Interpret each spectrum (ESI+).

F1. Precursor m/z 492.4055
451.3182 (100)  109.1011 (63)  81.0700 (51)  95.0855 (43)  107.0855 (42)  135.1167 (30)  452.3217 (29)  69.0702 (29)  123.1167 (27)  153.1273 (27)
Likely formula C30H50O4 ([M+NH4]+, ion C30H54NO4+). (p = 0.93). tR 334 s.
Peak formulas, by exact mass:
  153.1273 C10H17O+
  135.1167 C10H15+
  123.1167 C9H15+
  109.1011 C8H13+
  107.0855 C8H11+
  95.0855 C7H11+
  81.0700 C6H9+
  69.0702 C5H9+

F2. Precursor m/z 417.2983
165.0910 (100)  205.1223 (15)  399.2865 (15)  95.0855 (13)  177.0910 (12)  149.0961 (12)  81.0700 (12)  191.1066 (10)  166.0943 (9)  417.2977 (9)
Likely formula C26H40O4 ([M+H]+, ion C26H41O4+). (p = 0.85). tR 325 s.
Structure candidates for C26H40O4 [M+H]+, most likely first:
  CC(=CCCCCC(C)C(=O)O)CCCC1(C)CCc2c(C)c(O)c(C)c(C)c2O1: 8%
  CC(=CCCC(C)CCCC1(C)CCc2c(C)c(O)c(C)c(C)c2O1)CCC(=O)O (in silico): 5%
  something else: 87%
Peak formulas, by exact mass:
  417.2977 C26H41O4+ precursor
  205.1223 C13H17O2+
  191.1066 C12H15O2+
  177.0910 C11H13O2+
  165.0910 C10H13O2+
  149.0961 C10H13O+
  95.0855 C7H11+
  81.0700 C6H9+

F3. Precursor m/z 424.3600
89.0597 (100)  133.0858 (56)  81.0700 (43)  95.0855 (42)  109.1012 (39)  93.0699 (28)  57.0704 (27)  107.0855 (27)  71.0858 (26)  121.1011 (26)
[M+NH4]+ of C22H46O6; a weak lead is Laureth-5, CCCCCCCCCCCCOCCOCCOCCOCCOCCO or something close to it. This scan alone may not settle the call. (p = 0.65). tR 329 s.
Structure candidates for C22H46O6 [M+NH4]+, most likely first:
  Laureth-5, CCCCCCCCCCCCOCCOCCOCCOCCOCCO: 40%
  CCCCCCCCCCC(C)OCCOCCOCCOCCOCCO: 13%
  CCCCCCCCCC(CC)OCCOCCOCCOCCOCCO: 7%
  CCCCCCCC(CCCC)OCCOCCOCCOCCOCCO: 3%
  something else: 37%
Peak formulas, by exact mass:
  109.1012 C8H13+
  107.0855 C8H11+
  95.0855 C7H11+
  93.0699 C7H9+
  81.0700 C6H9+
  71.0858 C5H11+
  57.0704 C4H9+

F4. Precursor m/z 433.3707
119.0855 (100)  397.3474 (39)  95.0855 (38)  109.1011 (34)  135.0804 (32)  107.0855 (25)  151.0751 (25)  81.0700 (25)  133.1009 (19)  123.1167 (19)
By mass alone: 123.1167 C9H15+, 119.0855 C9H11+, 109.1011 C8H13+, 107.0855 C8H11+, 95.0855 C7H11+, 81.0700 C6H9+. Ranked ion formulas (unconfirmed): C25H53O3S+ (score 0.23, explains 92%). tR 335 s.

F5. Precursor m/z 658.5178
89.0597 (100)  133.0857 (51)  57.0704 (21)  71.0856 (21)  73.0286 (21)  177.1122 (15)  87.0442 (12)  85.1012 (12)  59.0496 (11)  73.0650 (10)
By mass alone: 89.0597 C4H9O2+, 87.0442 C4H7O2+, 85.1012 C6H13+, 73.0650 C4H9O+, 73.0286 C3H5O2+, 71.0856 C5H11+, 59.0496 C3H7O+, 57.0704 C4H9+. Possible markers: 89.0597 (polyethylene glycol unit). tR 334 s.

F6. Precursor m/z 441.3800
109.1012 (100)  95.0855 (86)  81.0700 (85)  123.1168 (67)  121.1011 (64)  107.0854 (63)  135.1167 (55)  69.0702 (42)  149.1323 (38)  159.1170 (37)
Ranked ion formulas (unconfirmed): C24H49N4O3+ (score 0.87, explains 100%). Top candidate: [M+H]+ of C24H48N4O3. If C24H49N4O3+: fragment formulas: 159.1170 C12H15+, 149.1323 C11H17+, 135.1167 C10H15+, 123.1168 C9H15+, 109.1012 C8H13+, 107.0854 C8H11+, 95.0855 C7H11+, 81.0700 C6H9+, 69.0702 C5H9+. tR 333 s.

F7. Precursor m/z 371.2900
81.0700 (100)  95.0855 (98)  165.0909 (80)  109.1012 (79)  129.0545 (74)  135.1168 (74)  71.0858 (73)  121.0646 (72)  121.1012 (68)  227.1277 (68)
Ranked ion formulas (unconfirmed): C20H39N2O4+ (score 0.65, explains 96%). Top candidate: [M+H]+ of C20H38N2O4. If C20H39N2O4+: main product ions: 227.1277 C12H19O4+, 165.0909 C10H13O2+, 135.1168 C10H15+, 129.0545 C6H9O3+, 121.0646 C8H9O+, 109.1012 C8H13+, 95.0855 C7H11+, 81.0700 C6H9+, 71.0858 C5H11+. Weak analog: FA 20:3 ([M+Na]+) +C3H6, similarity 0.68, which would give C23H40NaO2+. tR 323 s.

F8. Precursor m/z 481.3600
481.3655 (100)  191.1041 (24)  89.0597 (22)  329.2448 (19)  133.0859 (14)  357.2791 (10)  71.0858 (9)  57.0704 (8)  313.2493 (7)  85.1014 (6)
By mass alone: 89.0597 C4H9O2+, 85.1014 C6H13+, 71.0858 C5H11+, 57.0704 C4H9+. Possible markers: 89.0597 (polyethylene glycol unit). tR 329 s.

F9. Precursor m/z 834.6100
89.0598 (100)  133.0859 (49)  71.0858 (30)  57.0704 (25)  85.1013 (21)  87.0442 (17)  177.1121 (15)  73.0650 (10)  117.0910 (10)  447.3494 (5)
Likely formula C41H84O15 ([M+NH4]+, ion C41H88NO15+). (p = 0.83). tR 329 s.
Structure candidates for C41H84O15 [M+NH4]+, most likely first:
  CCCCCCCCCCCCCOCCOCCOCCOCCOCCOCCOCCOCCOCCOCCOCCOCCOCCOCCO: 28%
  CC(C)CCCCCCCCCCOCCOCCOCCOCCOCCOCCOCCOCCOCCOCCOCCOCCOCCOCCO: 6%
  something else: 66%
Peak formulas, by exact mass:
  177.1121 C8H17O4+
  117.0910 C6H13O2+
  89.0598 C4H9O2+
  87.0442 C4H7O2+
  85.1013 C6H13+
  73.0650 C4H9O+
  71.0858 C5H11+
  57.0704 C4H9+

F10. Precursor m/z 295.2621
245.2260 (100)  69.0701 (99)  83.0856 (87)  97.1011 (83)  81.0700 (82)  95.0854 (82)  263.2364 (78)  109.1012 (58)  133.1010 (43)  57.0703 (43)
Tentatively the lipid FA 18:1;O methyl ester (C19H36O3, [M+H-H2O]+). (p = 0.66). tR 334 s.
Peak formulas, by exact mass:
  263.2364 C18H31O+
  245.2260 C18H29+
  109.1012 C8H13+
  97.1011 C7H13+
  95.0854 C7H11+
  83.0856 C6H11+
  81.0700 C6H9+
  69.0701 C5H9+
  57.0703 C4H9+

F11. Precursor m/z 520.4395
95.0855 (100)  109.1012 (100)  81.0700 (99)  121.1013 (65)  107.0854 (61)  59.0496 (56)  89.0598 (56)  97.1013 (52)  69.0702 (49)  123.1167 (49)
Best ion formula, uncertain: C32H58NO4+. This scan alone may not settle the call. (p = 0.69). tR 329 s.
Peak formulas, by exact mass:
  123.1167 C9H15+
  109.1012 C8H13+
  107.0854 C8H11+
  97.1013 C7H13+
  95.0855 C7H11+
  81.0700 C6H9+
  69.0702 C5H9+
  59.0496 C3H7O+

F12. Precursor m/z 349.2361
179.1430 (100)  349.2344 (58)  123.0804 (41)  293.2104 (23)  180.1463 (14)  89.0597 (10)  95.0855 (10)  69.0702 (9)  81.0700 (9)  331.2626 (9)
Best ion formula, uncertain: C19H34NaO4+. (p = 0.52). tR 324 s.
Peak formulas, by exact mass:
  349.2344 C19H34NaO4+ precursor
  179.1430 C12H19O+
  123.0804 C8H11O+
  95.0855 C7H11+
  81.0700 C6H9+
  69.0702 C5H9+

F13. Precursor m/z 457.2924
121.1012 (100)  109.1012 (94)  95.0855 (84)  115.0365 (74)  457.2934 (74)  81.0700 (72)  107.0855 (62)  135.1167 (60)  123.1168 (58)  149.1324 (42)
Best ion formula, uncertain: C28H41O5+. This scan alone may not settle the call. (p = 0.77). tR 326 s.
Peak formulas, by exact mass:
  457.2934 C28H41O5+ precursor
  149.1324 C11H17+
  135.1167 C10H15+
  123.1168 C9H15+
  109.1012 C8H13+
  107.0855 C8H11+
  95.0855 C7H11+
  81.0700 C6H9+

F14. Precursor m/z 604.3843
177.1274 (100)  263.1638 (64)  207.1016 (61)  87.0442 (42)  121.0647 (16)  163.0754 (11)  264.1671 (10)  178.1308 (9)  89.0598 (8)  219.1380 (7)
Likely Cc1cc(CCC(=O)OCCOCCOCCOC(=O)CCc2cc(C)c(O)c(C(C)(C)C)c2)cc(C(C)(C)C)c1O (C34H50O8, [M+NH4]+). Likely class: Benzene and substituted derivatives. (p = 0.85). tR 329 s.
Structure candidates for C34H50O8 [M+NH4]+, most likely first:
  Cc1cc(CCC(=O)OCCOCCOCCOC(=O)CCc2cc(C)c(O)c(C(C)(C)C)c2)cc(C(C)(C)C)c1O: 85%
  something else: 15%
Peak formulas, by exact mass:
  263.1638 C16H23O3+ (piece *CCOC(=O)CCc1cc(C)c(O)c(C(C)(C)C)c1)
  219.1380 C14H19O2+ (piece *C(=O)CCc1cc(C)c(O)c(C(C)(C)C)c1)
  207.1016 C12H15O3+
  177.1274 C12H17O+ (piece *Cc1cc(C)c(O)c(C(C)(C)C)c1)
  163.0754 C10H11O2+
  121.0647 C8H9O+
  87.0442 C4H7O2+

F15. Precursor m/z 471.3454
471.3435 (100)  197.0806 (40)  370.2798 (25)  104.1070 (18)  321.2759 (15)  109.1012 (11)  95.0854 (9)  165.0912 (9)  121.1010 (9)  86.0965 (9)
By mass alone: 109.1012 C8H13+, 104.1070 C5H14NO+, 95.0854 C7H11+, 86.0965 C5H12N+. Possible markers: 104.1070 (choline), 86.0965 (leucine or isoleucine immonium). tR 335 s.

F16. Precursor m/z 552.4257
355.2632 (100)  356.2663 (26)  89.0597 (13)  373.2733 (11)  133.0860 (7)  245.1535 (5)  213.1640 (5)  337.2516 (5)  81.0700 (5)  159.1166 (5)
Composition C32H58NO6+; not identified further. Much of the strong signal is not assigned to this ion. tR 332 s.

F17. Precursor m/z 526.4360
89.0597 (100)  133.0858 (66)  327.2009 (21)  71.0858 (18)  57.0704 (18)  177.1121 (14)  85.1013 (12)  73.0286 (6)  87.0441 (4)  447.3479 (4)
By mass alone: 89.0597 C4H9O2+, 85.1013 C6H13+, 73.0286 C3H5O2+, 71.0858 C5H11+, 57.0704 C4H9+. Possible markers: 89.0597 (polyethylene glycol unit). tR 332 s.

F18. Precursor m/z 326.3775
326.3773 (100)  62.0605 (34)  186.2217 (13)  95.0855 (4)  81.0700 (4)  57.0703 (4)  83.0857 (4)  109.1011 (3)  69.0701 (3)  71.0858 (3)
Best ion formula, uncertain: C22H48N+. This spectrum alone may not be enough to confirm it. tR 333 s.

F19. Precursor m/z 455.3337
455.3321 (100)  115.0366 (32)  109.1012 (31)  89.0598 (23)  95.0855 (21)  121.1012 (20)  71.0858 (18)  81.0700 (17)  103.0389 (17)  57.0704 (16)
Likely formula C24H48O6 ([M+Na]+, ion C24H48NaO6+). This scan alone may not settle the call. (p = 0.93). tR 328 s.
Peak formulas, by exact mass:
  455.3321 C24H48NaO6+ precursor
  115.0366 C3H8NaO3+
  109.1012 C8H13+
  103.0389 C4H7O3+
  95.0855 C7H11+
  81.0700 C6H9+
  71.0858 C5H11+
  57.0704 C4H9+

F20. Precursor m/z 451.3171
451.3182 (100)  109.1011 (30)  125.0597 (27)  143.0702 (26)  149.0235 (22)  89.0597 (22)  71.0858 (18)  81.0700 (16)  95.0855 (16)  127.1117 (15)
Best ion formula, uncertain: C28H44NaO3+. This ion alone may not settle the call. (p = 0.69). tR 335 s.
Peak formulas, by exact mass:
  451.3182 C28H44NaO3+ precursor
  149.0235 C8H5O3+
  143.0702 C7H11O3+
  127.1117 C8H15O+
  125.0597 C7H9O2+
  109.1011 C8H13+
  95.0855 C7H11+
  81.0700 C6H9+
  71.0858 C5H11+

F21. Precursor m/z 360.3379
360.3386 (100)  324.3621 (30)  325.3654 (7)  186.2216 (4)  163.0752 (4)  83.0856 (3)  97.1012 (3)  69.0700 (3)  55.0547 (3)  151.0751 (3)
Mass differences fit HCl to 324.3621. By mass alone: 97.1012 C7H13+, 83.0856 C6H11+, 69.0700 C5H9+, 55.0547 C4H7+. tR 331 s.

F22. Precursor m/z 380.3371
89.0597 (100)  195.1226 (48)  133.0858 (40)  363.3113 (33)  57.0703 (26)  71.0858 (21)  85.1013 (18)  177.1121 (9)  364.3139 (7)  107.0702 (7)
Likely 3,6,9,12-Tetraoxatetracosan-1-ol, CCCCCCCCCCCCOCCOCCOCCOCCO or a close isomer (C20H42O5, [M+NH4]+). (p = 0.80). tR 330 s.
Structure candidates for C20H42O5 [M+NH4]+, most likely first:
  3,6,9,12-Tetraoxatetracosan-1-ol, CCCCCCCCCCCCOCCOCCOCCOCCO: 80%
  2-[2-[2-[2-(3-methylundecoxy)ethoxy]ethoxy]ethoxy]ethanol, CCCCCCCCC(C)CCOCCOCCOCCOCCO: 6%
  something else: 14%
Peak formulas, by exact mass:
  363.3113 C20H43O5+
  195.1226 C8H19O5+
  107.0702 C4H11O3+
  85.1013 C6H13+
  71.0858 C5H11+
  57.0703 C4H9+

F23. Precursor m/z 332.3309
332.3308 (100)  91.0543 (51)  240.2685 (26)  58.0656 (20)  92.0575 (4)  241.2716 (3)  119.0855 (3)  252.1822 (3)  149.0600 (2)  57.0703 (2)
[M]+ of C23H42N; a weak lead is Benzyl-dimethyl-tetradecylammonium, CCCCCCCCCCCCCC[N+](C)(C)Cc1ccccc1 or something close to it. (p = 0.65). tR 329 s.
Structure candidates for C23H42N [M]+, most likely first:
  Benzyl-dimethyl-tetradecylammonium, CCCCCCCCCCCCCC[N+](C)(C)Cc1ccccc1: 65%
  something else: 35%
Peak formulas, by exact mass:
  332.3308 C23H42N+ precursor
  240.2685 C16H34N+
  119.0855 C9H11+
  91.0543 C7H7+
  58.0656 C3H8N+

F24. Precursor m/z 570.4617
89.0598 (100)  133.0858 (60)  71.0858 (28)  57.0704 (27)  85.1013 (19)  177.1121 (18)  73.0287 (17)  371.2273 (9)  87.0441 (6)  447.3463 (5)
[M+NH4]+ of C29H60O9; a weak lead is CCCCCCCCCCCCCOCCOCCOCCOCCOCCOCCOCCOCCO or something close to it. (p = 0.54). tR 331 s.
Structure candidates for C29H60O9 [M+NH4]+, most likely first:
  CCCCCCCCCCCCCOCCOCCOCCOCCOCCOCCOCCOCCO: 54%
  CC(C)CCCCCCCCCCOCCOCCOCCOCCOCCOCCOCCOCCO: 5%
  CCCCCCCCCCCC(C)OCCOCCOCCOCCOCCOCCOCCOCCO: 4%
  something else: 37%
Peak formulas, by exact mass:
  371.2273 C16H35O9+
  177.1121 C8H17O4+
  89.0598 C4H9O2+
  87.0441 C4H7O2+
  85.1013 C6H13+
  73.0287 C3H5O2+
  71.0858 C5H11+
  57.0704 C4H9+

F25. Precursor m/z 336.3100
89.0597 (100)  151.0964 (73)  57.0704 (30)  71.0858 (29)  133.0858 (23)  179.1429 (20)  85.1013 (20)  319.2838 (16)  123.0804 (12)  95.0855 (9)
Likely Triethylene Glycol Monododecyl Ether, CCCCCCCCCCCCOCCOCCOCCO or a close isomer (C18H38O4, [M+NH4]+). (p = 0.77). tR 330 s.
Structure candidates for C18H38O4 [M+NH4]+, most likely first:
  Triethylene Glycol Monododecyl Ether, CCCCCCCCCCCCOCCOCCOCCO: 77%
  2-[2-[2-(10-methylundecoxy)ethoxy]ethoxy]ethanol, CC(C)CCCCCCCCCOCCOCCOCCO: 3%
  something else: 20%
Peak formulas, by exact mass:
  319.2838 C18H39O4+
  179.1429 C12H19O+
  151.0964 C6H15O4+
  123.0804 C8H11O+
  95.0855 C7H11+
  85.1013 C6H13+
  71.0858 C5H11+
  57.0704 C4H9+

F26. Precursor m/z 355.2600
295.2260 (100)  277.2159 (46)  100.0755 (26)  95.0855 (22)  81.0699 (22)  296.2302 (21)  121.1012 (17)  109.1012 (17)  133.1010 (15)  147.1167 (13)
Best ion formula, uncertain: C22H36NaO2+. May be an in-source fragment. (p = 0.68). tR 332 s.
Peak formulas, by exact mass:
  277.2159 C18H29O2+
  147.1167 C11H15+
  109.1012 C8H13+
  95.0855 C7H11+
  81.0699 C6H9+

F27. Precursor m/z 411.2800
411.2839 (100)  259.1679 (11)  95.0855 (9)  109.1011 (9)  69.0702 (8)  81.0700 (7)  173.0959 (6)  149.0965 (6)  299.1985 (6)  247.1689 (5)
By mass alone: 149.0965 C10H13O+, 109.1011 C8H13+, 95.0855 C7H11+, 81.0700 C6H9+, 69.0702 C5H9+. tR 331 s.

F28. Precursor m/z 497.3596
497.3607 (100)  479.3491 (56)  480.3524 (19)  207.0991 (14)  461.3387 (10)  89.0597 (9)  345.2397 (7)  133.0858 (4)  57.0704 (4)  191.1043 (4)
Best ion formula, uncertain: C30H50NaO4+. (p = 0.70). tR 327 s.
Structure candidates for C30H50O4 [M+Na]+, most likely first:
  CC(C)=CCCC(C)=CCCC(C)=CCCC=C(C)CCC=C(C)CCC=C(CO)C(O)(O)O: 9%
  CC(C)=CCCC(C)=CC(O)CC(C)=CCCC1(C)C(CCCO)C(=C(C)C=O)CCC1(C)O: 8%
  CC(C)=CCCC(C)=CC(OC1(O)CC2CCC1(C)C2(C)C)OC1(O)CC2CCC1(C)C2(C)C: 3%
  something else: 80%
Peak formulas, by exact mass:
  497.3607 C30H50NaO4+ precursor
  479.3491 C30H48NaO3+
  345.2397 C20H34NaO3+
  207.0991 C10H16NaO3+
  191.1043 C10H16NaO2+
  57.0704 C4H9+

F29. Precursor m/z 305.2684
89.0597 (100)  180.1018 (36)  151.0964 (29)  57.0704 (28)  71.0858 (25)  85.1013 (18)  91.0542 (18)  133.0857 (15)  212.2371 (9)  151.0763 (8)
[M+H]+ of C17H36O4; a weak lead is 2-[2-(2-undecoxyethoxy)ethoxy]ethanol, CCCCCCCCCCCOCCOCCOCCO or something close to it. (p = 0.59). tR 323 s.
Structure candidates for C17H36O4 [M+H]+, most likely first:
  2-[2-(2-undecoxyethoxy)ethoxy]ethanol, CCCCCCCCCCCOCCOCCOCCO: 59%
  something else: 41%
Peak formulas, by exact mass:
  151.0964 C6H15O4+
  91.0542 C7H7+
  85.1013 C6H13+
  71.0858 C5H11+
  57.0704 C4H9+

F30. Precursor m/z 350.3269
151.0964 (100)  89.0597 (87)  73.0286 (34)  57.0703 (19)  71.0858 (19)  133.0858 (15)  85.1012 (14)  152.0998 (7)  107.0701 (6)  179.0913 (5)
[M+NH4]+ of C19H40O4; a weak lead is 2-[2-(2-tridecoxyethoxy)ethoxy]ethanol, CCCCCCCCCCCCCOCCOCCOCCO or something close to it. (p = 0.64). tR 334 s.
Structure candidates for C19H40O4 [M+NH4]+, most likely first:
  2-[2-(2-tridecoxyethoxy)ethoxy]ethanol, CCCCCCCCCCCCCOCCOCCOCCO: 64%
  2-[2-[2-(11-methyldodecoxy)ethoxy]ethoxy]ethanol, CC(C)CCCCCCCCCCOCCOCCOCCO: 3%
  something else: 33%
Peak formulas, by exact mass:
  151.0964 C6H15O4+
  107.0701 C4H11O3+
  85.1012 C6H13+
  73.0286 C3H5O2+
  71.0858 C5H11+
  57.0703 C4H9+

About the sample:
Species: Rattus norvegicus
MS platform: Q Exactive
Study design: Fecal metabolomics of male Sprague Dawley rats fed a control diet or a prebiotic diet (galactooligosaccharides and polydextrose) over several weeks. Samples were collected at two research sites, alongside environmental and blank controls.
Sample: material: feces
Title: ONR RatStudy
Repository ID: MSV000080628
